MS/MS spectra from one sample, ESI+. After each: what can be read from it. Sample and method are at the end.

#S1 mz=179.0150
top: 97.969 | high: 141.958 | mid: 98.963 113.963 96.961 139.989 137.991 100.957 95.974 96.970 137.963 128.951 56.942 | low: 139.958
Likely inorganic or metal-containing ion. (p = 0.80). Eluted at 56 s.

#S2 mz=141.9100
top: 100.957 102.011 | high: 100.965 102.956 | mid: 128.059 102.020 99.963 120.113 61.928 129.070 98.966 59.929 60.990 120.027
No annotation. Eluted at 64 s.

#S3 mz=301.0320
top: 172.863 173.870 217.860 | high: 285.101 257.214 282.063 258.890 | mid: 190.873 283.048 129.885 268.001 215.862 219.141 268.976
Likely inorganic or metal-containing ion. (p = 0.65). Eluted at 66 s.

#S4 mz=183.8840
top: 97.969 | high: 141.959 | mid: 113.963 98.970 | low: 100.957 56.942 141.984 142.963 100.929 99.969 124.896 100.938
Likely inorganic or metal-containing ion. (p = 0.80). Eluted at 48 s.

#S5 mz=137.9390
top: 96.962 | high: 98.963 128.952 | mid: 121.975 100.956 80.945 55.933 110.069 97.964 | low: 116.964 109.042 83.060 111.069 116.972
Likely inorganic or metal-containing ion. (p = 0.80). Eluted at 64 s.

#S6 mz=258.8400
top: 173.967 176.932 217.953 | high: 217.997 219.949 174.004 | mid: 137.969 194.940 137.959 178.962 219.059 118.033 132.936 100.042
Likely inorganic or metal-containing ion. (p = 0.65). Eluted at 67 s.

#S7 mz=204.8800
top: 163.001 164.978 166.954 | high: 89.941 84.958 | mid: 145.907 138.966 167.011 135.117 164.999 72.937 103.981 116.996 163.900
No annotation. Eluted at 52 s.

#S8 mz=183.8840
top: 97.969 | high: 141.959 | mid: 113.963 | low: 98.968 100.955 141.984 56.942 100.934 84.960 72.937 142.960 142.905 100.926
Likely inorganic or metal-containing ion. (p = 0.80). Eluted at 49 s.

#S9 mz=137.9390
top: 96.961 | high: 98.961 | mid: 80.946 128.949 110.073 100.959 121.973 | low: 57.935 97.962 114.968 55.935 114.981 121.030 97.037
Likely inorganic or metal-containing ion. (p = 0.80). Eluted at 64 s.

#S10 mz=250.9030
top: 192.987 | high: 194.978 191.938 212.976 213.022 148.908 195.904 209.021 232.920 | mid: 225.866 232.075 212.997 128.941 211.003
Likely inorganic or metal-containing ion. (p = 0.65). Eluted at 48 s.

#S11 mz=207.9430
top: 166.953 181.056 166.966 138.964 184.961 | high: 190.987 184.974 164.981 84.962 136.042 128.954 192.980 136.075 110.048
Likely inorganic or metal-containing ion. (p = 0.65). Eluted at 51 s.

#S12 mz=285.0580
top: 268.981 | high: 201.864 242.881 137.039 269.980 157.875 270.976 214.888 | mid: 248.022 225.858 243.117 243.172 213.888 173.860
Likely inorganic or metal-containing ion. (p = 0.65). Eluted at 66 s.

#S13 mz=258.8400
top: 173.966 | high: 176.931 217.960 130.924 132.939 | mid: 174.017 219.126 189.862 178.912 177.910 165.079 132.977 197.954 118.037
Likely inorganic or metal-containing ion. (p = 0.65). Eluted at 67 s.

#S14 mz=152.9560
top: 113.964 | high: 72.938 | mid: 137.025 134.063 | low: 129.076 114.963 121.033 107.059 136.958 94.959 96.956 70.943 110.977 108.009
Likely inorganic or metal-containing ion. (p = 0.80). Eluted at 52 s.

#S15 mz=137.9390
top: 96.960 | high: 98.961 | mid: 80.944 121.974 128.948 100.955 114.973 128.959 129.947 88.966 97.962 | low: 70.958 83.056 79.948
Likely inorganic or metal-containing ion. (p = 0.80). Eluted at 63 s.

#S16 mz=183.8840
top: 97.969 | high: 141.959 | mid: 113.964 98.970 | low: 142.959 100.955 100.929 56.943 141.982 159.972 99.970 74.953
Likely inorganic or metal-containing ion. (p = 0.80). Eluted at 49 s.

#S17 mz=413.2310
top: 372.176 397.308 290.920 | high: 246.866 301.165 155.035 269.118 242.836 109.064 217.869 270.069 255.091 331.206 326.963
No confident match or formula. Eluted at 68 s.

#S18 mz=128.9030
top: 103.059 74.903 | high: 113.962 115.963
Likely inorganic or metal-containing ion. (p = 0.65). Eluted at 64 s.

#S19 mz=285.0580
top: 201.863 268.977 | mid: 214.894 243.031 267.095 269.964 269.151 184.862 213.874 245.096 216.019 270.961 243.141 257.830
Likely inorganic or metal-containing ion. (p = 0.65). Eluted at 67 s.

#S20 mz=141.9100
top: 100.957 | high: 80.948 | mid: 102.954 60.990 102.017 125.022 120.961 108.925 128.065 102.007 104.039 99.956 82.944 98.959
Likely inorganic or metal-containing ion. (p = 0.80). Eluted at 63 s.

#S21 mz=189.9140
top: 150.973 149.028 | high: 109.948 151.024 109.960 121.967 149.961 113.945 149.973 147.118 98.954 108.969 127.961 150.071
Likely inorganic or metal-containing ion. (p = 0.65). Eluted at 52 s.

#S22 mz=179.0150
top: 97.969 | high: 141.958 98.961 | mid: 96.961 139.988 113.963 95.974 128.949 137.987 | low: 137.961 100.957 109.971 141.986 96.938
Likely inorganic or metal-containing ion. (p = 0.80). Eluted at 56 s.

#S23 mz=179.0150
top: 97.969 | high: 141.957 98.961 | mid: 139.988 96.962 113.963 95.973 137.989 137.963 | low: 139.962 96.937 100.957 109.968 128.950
Likely inorganic or metal-containing ion. (p = 0.80). Eluted at 55 s.

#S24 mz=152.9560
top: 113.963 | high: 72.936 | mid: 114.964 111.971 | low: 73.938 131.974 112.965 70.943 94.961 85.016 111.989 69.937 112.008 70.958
Likely inorganic or metal-containing ion. (p = 0.80). Eluted at 51 s.

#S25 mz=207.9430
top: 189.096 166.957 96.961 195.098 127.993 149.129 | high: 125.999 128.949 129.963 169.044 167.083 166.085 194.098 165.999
Unknown. Eluted at 52 s.

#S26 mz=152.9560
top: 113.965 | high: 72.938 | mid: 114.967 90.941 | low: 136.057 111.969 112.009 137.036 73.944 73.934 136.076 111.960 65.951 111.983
Likely inorganic or metal-containing ion. (p = 0.80). Eluted at 53 s.

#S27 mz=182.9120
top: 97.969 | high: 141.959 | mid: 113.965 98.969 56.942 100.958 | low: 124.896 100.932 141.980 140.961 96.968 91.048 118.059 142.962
Likely inorganic or metal-containing ion. (p = 0.80). Eluted at 58 s.

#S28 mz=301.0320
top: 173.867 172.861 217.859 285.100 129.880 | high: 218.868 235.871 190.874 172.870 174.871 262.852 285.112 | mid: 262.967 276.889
Likely inorganic or metal-containing ion. (p = 0.65). Eluted at 67 s.

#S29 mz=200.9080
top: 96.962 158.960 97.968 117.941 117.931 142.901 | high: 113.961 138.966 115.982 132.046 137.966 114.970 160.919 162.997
Likely inorganic or metal-containing ion. (p = 0.65). Eluted at 52 s.

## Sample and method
Mass spectrometer: Xevo TQ MS
Sample: run type: blank
Study: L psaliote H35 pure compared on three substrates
Keywords: Hyperparasite fungi
MassIVE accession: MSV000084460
